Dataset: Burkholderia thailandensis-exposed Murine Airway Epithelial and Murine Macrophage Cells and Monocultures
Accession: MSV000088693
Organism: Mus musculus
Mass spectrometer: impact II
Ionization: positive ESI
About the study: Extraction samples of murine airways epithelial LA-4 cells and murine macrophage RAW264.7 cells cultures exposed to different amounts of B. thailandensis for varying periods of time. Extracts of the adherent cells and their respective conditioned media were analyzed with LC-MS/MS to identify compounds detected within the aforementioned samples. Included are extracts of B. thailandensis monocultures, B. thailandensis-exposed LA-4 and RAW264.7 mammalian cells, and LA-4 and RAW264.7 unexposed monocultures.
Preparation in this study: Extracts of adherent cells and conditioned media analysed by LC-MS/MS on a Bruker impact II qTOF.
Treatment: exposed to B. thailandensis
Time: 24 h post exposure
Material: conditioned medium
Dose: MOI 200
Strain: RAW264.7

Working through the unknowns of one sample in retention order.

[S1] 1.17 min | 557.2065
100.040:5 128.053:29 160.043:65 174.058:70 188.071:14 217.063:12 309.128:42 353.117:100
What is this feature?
Small ions: 100.040 C4H6NO2+. Candidate ion formulas, none certain: C27H33N4O7S+ 0.13.

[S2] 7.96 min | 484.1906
91.054:8[C7H7+] 128.053:34[C6H10NS+] 136.076:7[C8H10NO+] 174.059:44[C7H12NO2S+] 177.102:8[C10H13N2O+] 309.127:100
What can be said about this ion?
Ion formula probably C25H30N3O5S+.
Possible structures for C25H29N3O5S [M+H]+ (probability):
- CC1(C)SC(CNC(=O)Cc2ccccc2)N(C(=O)CNC(=O)Cc2ccccc2)C1C(=O)O, p=0.16
- none of these, p=0.84

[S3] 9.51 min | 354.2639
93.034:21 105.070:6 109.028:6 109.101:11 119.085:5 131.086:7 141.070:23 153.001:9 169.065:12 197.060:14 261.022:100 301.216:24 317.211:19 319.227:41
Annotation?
Ion formula probably C20H36NO4+. Some main peaks are unassigned, so the spectrum may be mixed.

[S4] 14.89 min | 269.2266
81.071:20[C6H9+ loss of C14H20] 102.092:28 116.108:20 129.070:24[C10H9+ loss of C10H20] 157.101:79[C12H13+ loss of C8H16] 185.133:17[C14H17+ loss of C6H12] 269.227:100[precursor]
Which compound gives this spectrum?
Ion formula probably C20H29+.

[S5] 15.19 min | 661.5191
81.070:31[C6H9+] 95.086:41[C7H11+] 109.101:33[C8H13+] 121.101:36[C9H13+] 123.117:15[C9H15+] 133.101:34[C10H13+] 135.117:27[C10H15+] 147.117:29[C11H15+] 149.133:19[C11H17+] 161.132:25[C12H17+] 175.148:30[C13H19+] 189.163:15[C14H21+] 331.263:100[C22H35O2+] 661.517:52[precursor]
What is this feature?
Ion formula probably C44H69O4+.

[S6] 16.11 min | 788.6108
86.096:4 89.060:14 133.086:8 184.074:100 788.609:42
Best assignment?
Small ions: 133.086 C6H13O3+, 89.060 C4H9O2+.

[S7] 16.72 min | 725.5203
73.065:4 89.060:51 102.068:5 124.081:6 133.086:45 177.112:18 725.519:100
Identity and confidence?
Small ions: 133.086 C6H13O3+, 89.060 C4H9O2+, 73.065 C4H9O+. Candidate ion formulas, none certain: C41H73O10+ 0.69. Top candidate: [M+H]+ of C41H72O10.

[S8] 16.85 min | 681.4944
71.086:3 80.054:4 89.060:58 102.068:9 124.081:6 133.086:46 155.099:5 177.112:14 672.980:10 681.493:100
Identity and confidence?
Small ions: 133.086 C6H13O3+, 89.060 C4H9O2+, 71.086 C5H11+.
